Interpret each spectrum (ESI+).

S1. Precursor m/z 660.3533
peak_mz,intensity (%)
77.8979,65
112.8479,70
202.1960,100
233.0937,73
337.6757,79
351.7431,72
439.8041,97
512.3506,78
Best ion formula, uncertain: C39H50NO8+. This ion alone may not settle the call. Much of the strong signal is not assigned to this ion. Retention time: 4.6 min.

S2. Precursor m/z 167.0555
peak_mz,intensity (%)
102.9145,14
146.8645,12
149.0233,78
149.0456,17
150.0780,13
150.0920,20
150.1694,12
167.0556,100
No annotation. The spectrum may be mixed. Retention time: 4.9 min.

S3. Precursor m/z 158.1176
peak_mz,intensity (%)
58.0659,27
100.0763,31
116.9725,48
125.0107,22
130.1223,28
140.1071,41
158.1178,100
Composition C8H16NO2+; not identified further. Confidence 0.99. The spectrum may be mixed. Retention time: 4.9 min.
Peak assignments: 158.1178: C8H16NO2+ precursor | 140.1071: C8H14NO+ (loss of H2O) | 130.1223: C7H16NO+ (loss of CO) | 100.0763: C5H10NO+ (loss of C3H6O) | 58.0659: C3H8N+

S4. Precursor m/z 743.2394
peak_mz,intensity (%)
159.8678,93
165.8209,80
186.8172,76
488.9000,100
Best ion formula, uncertain: C33H43O19+. Much of the strong signal is not assigned to this ion. Retention time: 4.9 min.

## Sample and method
Species: Homo sapiens
Mass spectrometer: Thermo Scientific Q Exactive Orbitrap
Study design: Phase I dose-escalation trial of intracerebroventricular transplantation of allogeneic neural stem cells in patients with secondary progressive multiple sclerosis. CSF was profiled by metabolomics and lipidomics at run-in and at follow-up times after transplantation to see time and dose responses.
Sample metadata: time: run-in end (before transplantation); clinical group: secondary progressive multiple sclerosis; material: cerebrospinal fluid; treatment: intracerebroventricular transplantation of allogeneic neural stem cells; method: lipidomics positive mode
Dataset: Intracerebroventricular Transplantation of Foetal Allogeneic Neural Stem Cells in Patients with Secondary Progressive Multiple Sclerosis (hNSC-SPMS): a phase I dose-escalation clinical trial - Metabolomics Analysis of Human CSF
